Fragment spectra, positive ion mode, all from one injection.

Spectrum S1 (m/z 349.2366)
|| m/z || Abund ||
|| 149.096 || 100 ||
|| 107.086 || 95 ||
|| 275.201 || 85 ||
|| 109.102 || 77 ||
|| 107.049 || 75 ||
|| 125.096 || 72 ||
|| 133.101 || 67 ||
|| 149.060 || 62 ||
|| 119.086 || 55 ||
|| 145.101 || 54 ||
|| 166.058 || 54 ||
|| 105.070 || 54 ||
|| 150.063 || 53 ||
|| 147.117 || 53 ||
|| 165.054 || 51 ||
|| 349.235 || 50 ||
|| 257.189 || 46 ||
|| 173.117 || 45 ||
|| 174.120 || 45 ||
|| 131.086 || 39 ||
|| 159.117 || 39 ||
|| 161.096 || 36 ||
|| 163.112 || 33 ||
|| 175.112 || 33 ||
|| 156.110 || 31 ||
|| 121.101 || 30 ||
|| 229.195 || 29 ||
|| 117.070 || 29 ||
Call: Small ions: 173.117 C9H17O3+, 163.112 C11H15O+, 159.117 C12H15+, 149.096 C10H13O+, 147.117 C11H15+, 145.101 C11H13+, 133.101 C10H13+, 131.086 C10H11+, 125.096 C8H13O+, 119.086 C9H11+, 117.070 C9H9+, 109.102 C8H13+, 107.086 C8H11+, 107.049 C7H7O+, 105.070 C8H9+. No confident formula. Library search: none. Retention 4.2 min.

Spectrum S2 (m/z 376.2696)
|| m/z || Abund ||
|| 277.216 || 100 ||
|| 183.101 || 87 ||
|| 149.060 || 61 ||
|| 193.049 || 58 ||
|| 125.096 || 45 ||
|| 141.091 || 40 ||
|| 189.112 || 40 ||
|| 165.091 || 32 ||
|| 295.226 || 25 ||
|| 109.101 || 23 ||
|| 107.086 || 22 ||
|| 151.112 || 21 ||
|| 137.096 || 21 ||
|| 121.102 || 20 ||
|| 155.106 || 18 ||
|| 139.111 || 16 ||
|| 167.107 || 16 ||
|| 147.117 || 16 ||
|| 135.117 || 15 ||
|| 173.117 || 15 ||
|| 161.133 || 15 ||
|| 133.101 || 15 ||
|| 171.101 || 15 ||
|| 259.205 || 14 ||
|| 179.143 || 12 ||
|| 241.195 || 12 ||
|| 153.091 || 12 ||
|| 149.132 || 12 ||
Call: Small ions: 173.117 C9H17O3+, 171.101 C9H15O3+, 161.133 C12H17+, 151.112 C10H15O+, 149.132 C11H17+, 147.117 C11H15+, 141.091 C8H13O2+, 139.111 C9H15O+, 137.096 C9H13O+, 135.117 C10H15+, 133.101 C10H13+, 125.096 C8H13O+, 109.101 C8H13+, 107.086 C8H11+. No confident formula. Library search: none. Retention 4.2 min.

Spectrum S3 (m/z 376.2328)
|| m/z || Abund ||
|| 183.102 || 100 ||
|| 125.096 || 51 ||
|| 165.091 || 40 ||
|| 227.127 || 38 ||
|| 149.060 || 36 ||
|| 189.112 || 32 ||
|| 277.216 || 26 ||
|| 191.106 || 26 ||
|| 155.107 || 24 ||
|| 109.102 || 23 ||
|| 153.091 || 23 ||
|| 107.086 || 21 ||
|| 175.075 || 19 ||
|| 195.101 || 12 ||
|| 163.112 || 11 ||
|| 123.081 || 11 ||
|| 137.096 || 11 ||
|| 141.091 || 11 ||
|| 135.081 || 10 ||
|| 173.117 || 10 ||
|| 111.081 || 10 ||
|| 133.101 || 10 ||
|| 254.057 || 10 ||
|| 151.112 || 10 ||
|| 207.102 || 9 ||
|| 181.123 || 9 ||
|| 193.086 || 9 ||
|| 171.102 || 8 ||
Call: Small ions: 173.117 C9H17O3+, 171.102 C9H15O3+, 163.112 C11H15O+, 155.107 C9H15O2+, 151.112 C10H15O+, 141.091 C8H13O2+, 137.096 C9H13O+, 135.081 C9H11O+, 133.101 C10H13+, 125.096 C8H13O+, 111.081 C7H11O+, 109.102 C8H13+, 107.086 C8H11+. No confident formula. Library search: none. Retention 4.2 min.

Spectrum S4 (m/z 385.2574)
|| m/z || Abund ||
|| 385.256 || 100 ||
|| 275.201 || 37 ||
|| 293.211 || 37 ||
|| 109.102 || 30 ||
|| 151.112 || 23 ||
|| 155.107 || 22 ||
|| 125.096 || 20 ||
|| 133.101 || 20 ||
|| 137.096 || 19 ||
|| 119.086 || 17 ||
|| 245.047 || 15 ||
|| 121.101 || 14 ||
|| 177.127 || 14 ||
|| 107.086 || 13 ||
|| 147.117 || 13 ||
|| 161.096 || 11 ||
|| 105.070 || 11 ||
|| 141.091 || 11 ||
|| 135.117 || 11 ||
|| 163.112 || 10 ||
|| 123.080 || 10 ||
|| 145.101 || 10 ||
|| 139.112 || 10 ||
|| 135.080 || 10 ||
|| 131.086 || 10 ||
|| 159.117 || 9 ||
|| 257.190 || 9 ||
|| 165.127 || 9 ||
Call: Small ions: 165.127 C11H17O+, 163.112 C11H15O+, 159.117 C12H15+, 155.107 C9H15O2+, 151.112 C10H15O+, 147.117 C11H15+, 145.101 C11H13+, 141.091 C8H13O2+, 139.112 C9H15O+, 137.096 C9H13O+, 135.117 C10H15+, 135.080 C9H11O+, 133.101 C10H13+, 131.086 C10H11+, 125.096 C8H13O+, 123.080 C8H11O+, 119.086 C9H11+, 109.102 C8H13+, 107.086 C8H11+, 105.070 C8H9+. No confident formula. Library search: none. Retention 4.2 min.

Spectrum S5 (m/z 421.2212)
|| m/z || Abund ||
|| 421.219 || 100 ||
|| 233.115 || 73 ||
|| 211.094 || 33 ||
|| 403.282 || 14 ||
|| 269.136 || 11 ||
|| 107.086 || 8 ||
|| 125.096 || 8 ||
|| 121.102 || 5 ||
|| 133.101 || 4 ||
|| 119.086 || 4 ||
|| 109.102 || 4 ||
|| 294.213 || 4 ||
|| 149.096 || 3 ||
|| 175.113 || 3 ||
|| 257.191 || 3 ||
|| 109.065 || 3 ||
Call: Small ions: 133.101 C10H13+, 125.096 C8H13O+, 119.086 C9H11+, 109.102 C8H13+, 107.086 C8H11+. No confident formula. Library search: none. Retention 4.2 min.

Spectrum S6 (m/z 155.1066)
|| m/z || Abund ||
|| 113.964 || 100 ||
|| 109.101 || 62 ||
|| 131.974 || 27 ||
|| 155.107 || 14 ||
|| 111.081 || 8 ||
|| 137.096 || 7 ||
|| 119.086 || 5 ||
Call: Small ions: 137.096 C9H13O+, 111.081 C7H11O+, 109.101 C8H13+. No confident formula. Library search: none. Retention 4.2 min.

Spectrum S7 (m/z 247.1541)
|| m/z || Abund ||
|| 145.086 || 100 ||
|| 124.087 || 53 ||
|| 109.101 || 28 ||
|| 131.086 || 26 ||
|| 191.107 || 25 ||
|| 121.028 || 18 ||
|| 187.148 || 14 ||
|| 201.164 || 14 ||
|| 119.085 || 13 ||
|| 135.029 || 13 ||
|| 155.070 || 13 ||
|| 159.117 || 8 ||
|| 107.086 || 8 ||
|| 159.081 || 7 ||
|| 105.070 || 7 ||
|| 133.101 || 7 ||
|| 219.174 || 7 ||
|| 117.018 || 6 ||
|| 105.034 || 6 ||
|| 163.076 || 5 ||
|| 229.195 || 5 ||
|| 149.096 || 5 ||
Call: Small ions: 145.086 C7H13O3+, 124.087 C6H10N3+, 117.018 C4H5O4+, 109.101 C8H13+. No confident formula. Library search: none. Retention 4.2 min.

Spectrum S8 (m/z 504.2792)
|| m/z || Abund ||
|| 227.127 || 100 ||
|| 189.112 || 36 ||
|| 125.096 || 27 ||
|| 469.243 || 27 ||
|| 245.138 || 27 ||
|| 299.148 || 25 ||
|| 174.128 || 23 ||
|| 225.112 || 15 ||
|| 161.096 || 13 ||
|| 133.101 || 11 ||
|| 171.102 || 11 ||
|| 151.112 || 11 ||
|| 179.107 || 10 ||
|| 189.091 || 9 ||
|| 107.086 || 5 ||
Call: Small ions: 174.128 C12H16N+, 171.102 C9H15O3+, 151.112 C10H15O+, 133.101 C10H13+, 125.096 C8H13O+. No confident formula. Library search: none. Retention 4.2 min.

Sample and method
The study covers: Homo sapiens, Felis catus
MS platform: qExactive
Preparation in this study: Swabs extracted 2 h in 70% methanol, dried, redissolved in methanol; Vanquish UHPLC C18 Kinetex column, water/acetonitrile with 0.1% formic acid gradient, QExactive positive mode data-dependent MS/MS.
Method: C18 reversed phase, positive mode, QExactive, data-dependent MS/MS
Extract: 70% methanol swab extract
Project: Fermentation Festival Samples GNPS
Accession: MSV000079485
